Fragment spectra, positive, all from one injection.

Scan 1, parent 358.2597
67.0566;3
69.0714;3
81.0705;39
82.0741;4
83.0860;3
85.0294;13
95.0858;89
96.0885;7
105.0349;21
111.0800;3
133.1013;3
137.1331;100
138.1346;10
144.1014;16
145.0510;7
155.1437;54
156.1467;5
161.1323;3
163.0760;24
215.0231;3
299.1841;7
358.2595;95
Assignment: Ion C19H36NO5+, likely [M+H]+ of C19H35NO5; structure open. Eluted at 4.7 min.
Fragment ions: 81.0705 = C6H9+; 85.0294 = C4H5O2+; 95.0858 = C7H11+; 137.1331 = C10H17+; 144.1014 = C7H14NO2+; 155.1437 = C10H19O+; 163.0760 = C10H11O2+; 299.1841 = C16H27O5+ loss of C3H9N; 358.2595 = precursor

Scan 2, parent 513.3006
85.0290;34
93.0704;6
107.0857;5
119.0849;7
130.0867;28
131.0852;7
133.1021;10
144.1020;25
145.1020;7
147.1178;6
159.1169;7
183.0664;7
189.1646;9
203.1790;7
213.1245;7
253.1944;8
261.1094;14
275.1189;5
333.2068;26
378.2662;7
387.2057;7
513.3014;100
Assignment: Tentative composition C26H45N2O6S+. Eluted at 4.7 min.
Possible structures for C26H44N2O6S [M+H]+ (probability): 0.15 CCCCCCCC=CC=CC=CC(CC(=O)OC(CC(=O)[O-])C[N+](C)(C)C)SCC(N)C(=O)O (in silico); 0.85 other
Fragment ions: 85.0290 = C4H5O2+; 93.0704 = C7H9+; 107.0857 = C8H11+; 119.0849 = C9H11+; 130.0867 = C6H12NO2+; 131.0852 = C10H11+; 133.1021 = C10H13+; 144.1020 = C7H14NO2+; 145.1020 = C11H13+; 147.1178 = C11H15+; 159.1169 = C12H15+; 183.0664 = C9H11O4+; 189.1646 = C14H21+; 203.1790 = C15H23+; 213.1245 = C10H17N2O3+; 253.1944 = C19H25+; 261.1094 = C10H17N2O6+; 275.1189 = C18H15N2O+; 387.2057 = C19H33NO5S+•; 513.3014 = precursor

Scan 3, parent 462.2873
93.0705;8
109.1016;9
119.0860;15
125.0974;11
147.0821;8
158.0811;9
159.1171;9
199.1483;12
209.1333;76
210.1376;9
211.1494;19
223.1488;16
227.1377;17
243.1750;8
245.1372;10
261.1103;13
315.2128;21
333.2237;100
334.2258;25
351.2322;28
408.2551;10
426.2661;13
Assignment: Ion C26H40NO6+, likely [M+H]+ of C26H39NO6; structure open. Likely class: Steroids and steroid derivatives. A better scan would help confirm this. Eluted at 4.6 min.
Fragment ions: 93.0705 = C7H9+; 109.1016 = C8H13+; 119.0860 = C9H11+; 158.0811 = C7H12NO3+; 159.1171 = C12H15+; 199.1483 = C15H19+; 209.1333 = C16H17+; 211.1494 = C16H19+; 223.1488 = C17H19+; 243.1750 = C17H23O+; 245.1372 = C12H21O5+; 261.1103 = C15H17O4+; 315.2128 = C24H27+; 333.2237 = C24H29O+; 351.2322 = C24H31O2+; 408.2551 = C26H34NO3+ loss of 3 H2O; 426.2661 = C26H36NO4+ loss of 2 H2O

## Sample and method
Species: Homo sapiens
Instrument: maXis
Preparation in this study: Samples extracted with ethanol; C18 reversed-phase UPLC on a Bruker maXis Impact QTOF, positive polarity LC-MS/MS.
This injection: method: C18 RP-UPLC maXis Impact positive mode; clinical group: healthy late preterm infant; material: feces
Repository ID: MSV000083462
